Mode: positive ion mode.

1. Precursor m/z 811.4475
85.028:320[C4H5O2+] 95.085:202[C7H11+] 109.101:313[C8H13+] 135.117:228[C10H15+] 141.018:999[C6H5O4+] 163.060:247[C6H11O5+] 173.133:237[C13H17+] 261.185:295[C17H25O2+] 437.341:309[C30H45O2+] 455.353:246[C30H47O3+]
-> Likely Spinasaponin B, CC1(C)CCC2(C(=O)O)CCC3(C)C(=CCC4C5(C)CCC(OC6OC(C(=O)O)C(O)C(OC7OC(CO)C(O)C(O)C7O)C6O)C(C)(CO)C5CCC43C)C2C1 or a close isomer (C42H66O15, [M+H]+). Class: Prenol lipids. Confidence 0.88. Retention time: 233 s.

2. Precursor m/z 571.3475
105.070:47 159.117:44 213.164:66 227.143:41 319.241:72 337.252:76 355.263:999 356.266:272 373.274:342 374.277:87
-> The ion is C30H51O10+. Some main peaks are unassigned, so the spectrum may be mixed. Retention time: 235 s.

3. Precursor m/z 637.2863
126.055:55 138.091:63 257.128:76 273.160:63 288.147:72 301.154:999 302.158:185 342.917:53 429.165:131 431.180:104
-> Fragments with one fitting formula: 138.091 C8H12NO+, 126.055 C6H8NO2+. Retention time: 259 s.

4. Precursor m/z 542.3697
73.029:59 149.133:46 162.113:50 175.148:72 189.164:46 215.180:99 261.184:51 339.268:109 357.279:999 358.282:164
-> C29H52NO8+; most likely C29H48O8 as [M+NH4]+. No structure assigned. Some main peaks are unassigned, so the spectrum may be mixed. Retention time: 269 s.

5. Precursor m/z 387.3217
70.065:225[C4H8N+] 89.060:173 90.977:80 106.057:53 115.087:999[C5H11N2O+] 116.071:131[C5H10NO2+] 133.086:81 145.061:50[C5H9N2O3+] 351.300:70[C21H39N2O2+ (loss of 2 H2O)] 369.312:98[C21H41N2O3+ (loss of H2O)]
-> Tentatively 3-hydroxyhexadecanoyl ornithine, CCCCCCCCCCCCCC(O)CC(=O)NC(CCCN)C(=O)O or a related isomer (C21H42N2O4, [M+H]+). Class: Carboxylic acids and derivatives. Confidence 0.54. Retention time: 274 s.
Structure candidates for C21H42N2O4 [M+H]+, most likely first: 3-hydroxyhexadecanoyl ornithine, CCCCCCCCCCCCCC(O)CC(=O)NC(CCCN)C(=O)O, p=0.54 | other, p=0.46

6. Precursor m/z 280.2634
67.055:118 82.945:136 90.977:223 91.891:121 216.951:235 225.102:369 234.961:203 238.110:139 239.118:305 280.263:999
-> Ion formula probably C18H34NO+. Another ion of the same compound would help confirm this. Some main peaks are unassigned, so the spectrum may be mixed. Retention time: 275 s.

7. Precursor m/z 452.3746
89.060:350 90.977:148 105.070:104[C8H9+] 109.101:121[C8H13+] 133.086:166 239.149:244 381.315:174[C27H41O+ (loss of H9NO3)] 399.326:377[C27H43O2+ (loss of 2 H2O + NH3)] 413.266:999 417.337:171[C27H45O3+ (loss of H2O + NH3)]
-> Ion formula probably C27H50NO4+. Confidence 0.51. Retention time: 281 s.
Structure candidates for C27H46O4 [M+NH4]+, most likely first: CC(CCCC(C)(C)O)C1CCC2C3=C(CCC21C)C1(C)CCC(O)CC1(O)C(O)C3, p=0.05 | CC(C)CCC(O)C(C)(O)C1CCC2C3CC(=O)C4CC(O)CCC4(C)C3CCC21C, p=0.04 | astropectenol B, CC(C)CCCC(C)C1CC2(O)OOC3CC4CC(O)CCC4(C)C4CCC1(C)C2C34, p=0.04 | 3beta,7beta-Dihydroxy-5beta-cholestan-26-oic acid, CC(CCCC(C)C1CCC2C3C(O)CC4CC(O)CCC4(C)C3CCC12C)C(=O)O, p=0.03 | cholest-7-en-3beta,5alpha,6alpha,9alpha-tetrol, CC(C)CCCC(C)C1CCC2C3=CC(O)C4(O)CC(O)CCC4(C)C3(O)CCC21C, p=0.03 | other, p=0.81

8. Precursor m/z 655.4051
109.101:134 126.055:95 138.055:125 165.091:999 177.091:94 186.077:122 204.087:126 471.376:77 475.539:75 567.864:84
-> Fragments with one fitting formula: 138.055 C7H8NO2+, 126.055 C6H8NO2+, 109.101 C8H13+. Retention time: 285 s.

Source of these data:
Sample origin: Homo sapiens
Instrument: Q Exactive
Study design: The design supports comparisons over treatment time and between disease groups.
Preparation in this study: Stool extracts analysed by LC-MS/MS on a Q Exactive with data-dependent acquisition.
Clinical group: inflammatory bowel disease
Material: feces
Time: week 4
Study: Untargeted Metabolomics Samples UCSD
